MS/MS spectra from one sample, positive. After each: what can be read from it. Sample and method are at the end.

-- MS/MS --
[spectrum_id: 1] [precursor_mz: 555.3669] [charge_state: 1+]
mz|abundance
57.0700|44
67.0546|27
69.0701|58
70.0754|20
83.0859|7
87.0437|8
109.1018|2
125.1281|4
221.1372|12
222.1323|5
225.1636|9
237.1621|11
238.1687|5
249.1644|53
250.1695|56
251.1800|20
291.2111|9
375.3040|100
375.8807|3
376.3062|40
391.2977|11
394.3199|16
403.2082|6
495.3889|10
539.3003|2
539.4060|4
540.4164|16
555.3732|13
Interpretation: Tentative composition C34H51O6+. Estimated probability 0.81. Eluted at 8.2 min.
Peak assignments: 57.0700 = C4H9+ | 67.0546 = C5H7+ | 69.0701 = C5H9+ | 83.0859 = C6H11+ | 87.0437 = C4H7O2+ | 225.1636 = C17H21+ | 237.1621 = C18H21+ | 249.1644 = C19H21+ | 251.1800 = C19H23+ | 291.2111 = C22H27+ | 375.3040 = C28H39+ | 391.2977 = C28H39O+ | 555.3732 = C34H51O6+ precursor

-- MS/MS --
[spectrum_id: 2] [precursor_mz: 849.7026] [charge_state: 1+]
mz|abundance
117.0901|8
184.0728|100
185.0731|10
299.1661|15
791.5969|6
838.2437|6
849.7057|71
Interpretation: A weak lead: PC 39:0, C47H94NO8P, [M+NH4]+. Estimated probability 0.63. Eluted at 8.2 min.
Peak assignments: 117.0901 = C6H13O2+ | 184.0728 = C5H15NO4P+ | 849.7057 = C47H98N2O8P+ precursor

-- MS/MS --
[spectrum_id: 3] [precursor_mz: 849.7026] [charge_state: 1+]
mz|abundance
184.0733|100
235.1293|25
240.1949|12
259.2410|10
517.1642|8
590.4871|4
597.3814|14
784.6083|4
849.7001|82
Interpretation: Probably PC 39:0, C47H94NO8P, as [M+NH4]+. Estimated probability 0.75. Eluted at 8.2 min.
Peak assignments: 184.0733 = C5H15NO4P+ | 235.1293 = C9H19N2O5+ | 240.1949 = C14H26NO2+ | 259.2410 = C19H31+ | 590.4871 = C33H69NO5P+ | 849.7001 = C47H98N2O8P+ precursor

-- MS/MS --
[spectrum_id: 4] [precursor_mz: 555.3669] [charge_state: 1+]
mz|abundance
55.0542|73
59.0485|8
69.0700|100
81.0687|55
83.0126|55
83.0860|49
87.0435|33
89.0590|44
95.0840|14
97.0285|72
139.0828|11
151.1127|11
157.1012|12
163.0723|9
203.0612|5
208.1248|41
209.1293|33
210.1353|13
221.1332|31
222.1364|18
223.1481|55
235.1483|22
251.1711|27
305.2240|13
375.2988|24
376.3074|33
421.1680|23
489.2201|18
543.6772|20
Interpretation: Tentative composition C34H51O6+. Estimated probability 0.79. Eluted at 8.2 min.
Peak assignments: 55.0542 = C4H7+ | 59.0485 = C3H7O+ | 69.0700 = C5H9+ | 83.0126 = C4H3O2+ | 83.0860 = C6H11+ | 87.0435 = C4H7O2+ | 97.0285 = C5H5O2+ | 157.1012 = C12H13+ | 208.1248 = C16H16+• | 221.1332 = C17H17+ | 223.1481 = C17H19+ | 235.1483 = C18H19+ | 305.2240 = C23H29+

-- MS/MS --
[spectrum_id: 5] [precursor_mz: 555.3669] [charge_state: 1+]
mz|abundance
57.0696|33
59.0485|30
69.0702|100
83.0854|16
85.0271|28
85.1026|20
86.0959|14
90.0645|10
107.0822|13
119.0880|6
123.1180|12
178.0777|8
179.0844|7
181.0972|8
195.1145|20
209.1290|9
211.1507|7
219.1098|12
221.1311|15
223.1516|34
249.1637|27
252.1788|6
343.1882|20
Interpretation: By mass alone: 86.0959 C5H12N+, 83.0854 C6H11+, 69.0702 C5H9+, 59.0485 C3H7O+, 57.0696 C4H9+. Eluted at 8.2 min.

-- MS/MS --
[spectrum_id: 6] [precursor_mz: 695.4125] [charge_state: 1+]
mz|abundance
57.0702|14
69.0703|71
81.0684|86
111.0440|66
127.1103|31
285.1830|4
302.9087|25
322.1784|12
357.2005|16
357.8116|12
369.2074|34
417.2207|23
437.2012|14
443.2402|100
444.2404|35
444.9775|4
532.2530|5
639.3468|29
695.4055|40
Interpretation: By mass alone: 69.0703 C5H9+, 57.0702 C4H9+. Eluted at 8.1 min.

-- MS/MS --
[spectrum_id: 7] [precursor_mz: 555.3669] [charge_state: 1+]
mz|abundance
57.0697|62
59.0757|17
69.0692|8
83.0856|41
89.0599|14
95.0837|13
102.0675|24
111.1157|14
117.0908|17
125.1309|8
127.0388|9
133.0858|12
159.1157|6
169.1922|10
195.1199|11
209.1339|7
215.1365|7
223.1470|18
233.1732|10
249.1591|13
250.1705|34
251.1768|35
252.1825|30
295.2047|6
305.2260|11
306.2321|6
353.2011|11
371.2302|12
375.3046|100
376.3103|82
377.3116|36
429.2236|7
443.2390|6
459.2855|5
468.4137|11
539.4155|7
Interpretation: Tentative composition C34H51O6+. Estimated probability 0.54. Eluted at 8.2 min.
Peak assignments: 57.0697 = C4H9+ | 69.0692 = C5H9+ | 83.0856 = C6H11+ | 111.1157 = C8H15+ | 117.0908 = C6H13O2+ | 127.0388 = C6H7O3+ | 159.1157 = C12H15+ | 223.1470 = C17H19+ | 233.1732 = C12H25O4+ | 250.1705 = C19H22+• | 295.2047 = C21H27O+ | 305.2260 = C23H29+ | 375.3046 = C28H39+ | 376.3103 = C28H40+•

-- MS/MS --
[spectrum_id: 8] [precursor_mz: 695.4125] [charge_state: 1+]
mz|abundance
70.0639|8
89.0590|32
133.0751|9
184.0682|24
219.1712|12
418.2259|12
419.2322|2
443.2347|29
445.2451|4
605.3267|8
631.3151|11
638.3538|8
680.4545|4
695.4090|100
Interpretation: By mass alone: 133.0751 C8H9N2+, 89.0590 C4H9O2+. Often a marker: 89.0590 (polyethylene glycol unit); isomers are possible. Eluted at 8.2 min.

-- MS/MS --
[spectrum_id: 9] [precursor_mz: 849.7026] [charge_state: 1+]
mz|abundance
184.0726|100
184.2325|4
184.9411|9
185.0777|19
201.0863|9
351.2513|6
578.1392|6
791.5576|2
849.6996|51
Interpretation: Tentative composition C47H98N2O8P+. Estimated probability 0.65. Eluted at 8.2 min.
Peak assignments: 184.0726 = C5H15NO4P+ | 201.0863 = C8H13N2O4+ | 351.2513 = C21H35O4+ | 849.6996 = C47H98N2O8P+ precursor

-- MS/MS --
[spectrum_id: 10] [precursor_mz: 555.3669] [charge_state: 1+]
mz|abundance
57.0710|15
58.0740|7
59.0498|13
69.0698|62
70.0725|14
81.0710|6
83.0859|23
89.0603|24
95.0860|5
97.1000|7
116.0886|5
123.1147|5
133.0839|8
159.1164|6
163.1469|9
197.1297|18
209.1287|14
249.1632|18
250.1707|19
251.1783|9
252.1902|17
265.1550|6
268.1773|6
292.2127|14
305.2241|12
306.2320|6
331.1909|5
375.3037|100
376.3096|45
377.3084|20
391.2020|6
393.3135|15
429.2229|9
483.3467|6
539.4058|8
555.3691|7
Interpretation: Tentative composition C34H51O6+. Estimated probability 0.81. Eluted at 8.1 min.
Peak assignments: 59.0498 = C3H7O+ | 69.0698 = C5H9+ | 83.0859 = C6H11+ | 95.0860 = C7H11+ | 97.1000 = C7H13+ | 159.1164 = C12H15+ | 163.1469 = C12H19+ | 249.1632 = C19H21+ | 250.1707 = C19H22+• | 251.1783 = C19H23+ | 305.2241 = C23H29+ | 331.1909 = C20H27O4+ | 375.3037 = C28H39+ | 393.3135 = C28H41O+ | 483.3467 = C31H47O4+ (loss of C3H4O2) | 555.3691 = C34H51O6+ precursor

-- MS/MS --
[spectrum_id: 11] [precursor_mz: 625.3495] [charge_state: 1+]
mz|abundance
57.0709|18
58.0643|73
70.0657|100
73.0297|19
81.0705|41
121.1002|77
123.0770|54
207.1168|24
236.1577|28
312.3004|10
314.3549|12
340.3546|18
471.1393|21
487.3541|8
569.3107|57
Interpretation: By mass alone: 121.1002 C9H13+, 81.0705 C6H9+, 70.0657 C4H8N+, 58.0643 C3H8N+. Often a marker: 70.0657 (proline immonium); isomers are possible. Eluted at 8.2 min.

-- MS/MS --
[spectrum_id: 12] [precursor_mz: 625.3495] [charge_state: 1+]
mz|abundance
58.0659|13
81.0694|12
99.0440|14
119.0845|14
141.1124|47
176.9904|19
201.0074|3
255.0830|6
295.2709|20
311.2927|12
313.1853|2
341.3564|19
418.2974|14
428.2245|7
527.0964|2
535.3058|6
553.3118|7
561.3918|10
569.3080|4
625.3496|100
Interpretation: By mass alone: 119.0845 C9H11+, 81.0694 C6H9+, 58.0659 C3H8N+. Eluted at 8.2 min.

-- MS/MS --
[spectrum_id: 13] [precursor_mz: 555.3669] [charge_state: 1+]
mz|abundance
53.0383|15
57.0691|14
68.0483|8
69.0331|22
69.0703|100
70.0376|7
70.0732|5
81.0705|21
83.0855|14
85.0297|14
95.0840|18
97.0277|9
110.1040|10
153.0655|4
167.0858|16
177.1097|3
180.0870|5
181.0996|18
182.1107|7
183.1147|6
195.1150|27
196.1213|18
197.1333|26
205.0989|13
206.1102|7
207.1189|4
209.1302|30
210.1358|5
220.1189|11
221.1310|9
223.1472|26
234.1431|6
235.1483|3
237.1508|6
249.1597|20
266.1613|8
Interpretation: Tentative composition C34H51O6+. Estimated probability 0.79. Eluted at 8.1 min.
Peak assignments: 53.0383 = C4H5+ | 57.0691 = C4H9+ | 69.0331 = C4H5O+ | 69.0703 = C5H9+ | 81.0705 = C6H9+ | 83.0855 = C6H11+ | 97.0277 = C5H5O2+ | 167.0858 = C13H11+ | 197.1333 = C15H17+ | 221.1310 = C17H17+ | 223.1472 = C17H19+

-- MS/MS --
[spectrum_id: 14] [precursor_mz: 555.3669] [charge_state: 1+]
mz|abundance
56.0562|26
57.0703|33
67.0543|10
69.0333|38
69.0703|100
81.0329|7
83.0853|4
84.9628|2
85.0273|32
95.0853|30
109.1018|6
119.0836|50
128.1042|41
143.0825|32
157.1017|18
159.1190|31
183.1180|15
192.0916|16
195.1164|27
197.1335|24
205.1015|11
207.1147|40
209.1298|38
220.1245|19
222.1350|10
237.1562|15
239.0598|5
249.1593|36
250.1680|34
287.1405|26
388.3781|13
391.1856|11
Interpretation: Tentative composition C34H51O6+. A better scan would help confirm this. Eluted at 8.2 min.

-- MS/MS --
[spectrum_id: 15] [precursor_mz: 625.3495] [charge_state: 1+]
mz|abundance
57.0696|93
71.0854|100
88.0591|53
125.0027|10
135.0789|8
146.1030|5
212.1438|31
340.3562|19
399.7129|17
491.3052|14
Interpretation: Tentatively CC(C)CCCC(C)C1CCC2C3CC=C4CC(OP(=O)(O)OC5=C(O)C(C(O)CO)OC5=O)CCC4(C)C3CCC12C (C33H53O9P, [M+H]+). Estimated probability 0.53. Eluted at 8.2 min.
Peak assignments: 57.0696 = C4H9+ | 71.0854 = C5H11+
Ranked candidates for C33H53O9P [M+H]+: CC(C)CCCC(C)C1CCC2C3CC=C4CC(OP(=O)(O)OC5=C(O)C(C(O)CO)OC5=O)CCC4(C)C3CCC12C (53%) | not listed (47%)

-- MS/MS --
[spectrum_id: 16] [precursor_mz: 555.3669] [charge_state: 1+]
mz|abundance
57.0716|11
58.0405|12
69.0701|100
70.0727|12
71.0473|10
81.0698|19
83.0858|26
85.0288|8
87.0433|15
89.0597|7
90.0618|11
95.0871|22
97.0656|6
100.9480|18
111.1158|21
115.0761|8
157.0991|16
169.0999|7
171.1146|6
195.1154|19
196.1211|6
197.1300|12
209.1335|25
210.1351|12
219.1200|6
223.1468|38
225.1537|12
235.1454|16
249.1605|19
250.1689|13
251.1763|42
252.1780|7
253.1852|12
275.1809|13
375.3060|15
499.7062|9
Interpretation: Tentative composition C34H51O6+. Estimated probability 0.81. Eluted at 8.1 min.
Peak assignments: 69.0701 = C5H9+ | 81.0698 = C6H9+ | 83.0858 = C6H11+ | 85.0288 = C4H5O2+ | 87.0433 = C4H7O2+ | 97.0656 = C6H9O+ | 111.1158 = C8H15+ | 115.0761 = C6H11O2+ | 169.0999 = C13H13+ | 195.1154 = C15H15+ | 209.1335 = C16H17+ | 223.1468 = C17H19+ | 375.3060 = C28H39+

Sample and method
Organism or sample type: Tolypocladium inflatum
Acquired on: 6545 Q-TOF LC/MS
Preparation in this study: Fungal extracts were prefractionated and further separated by HPLC; fractions analysed on an Agilent 6545 Q-TOF LC/MS.
Dataset: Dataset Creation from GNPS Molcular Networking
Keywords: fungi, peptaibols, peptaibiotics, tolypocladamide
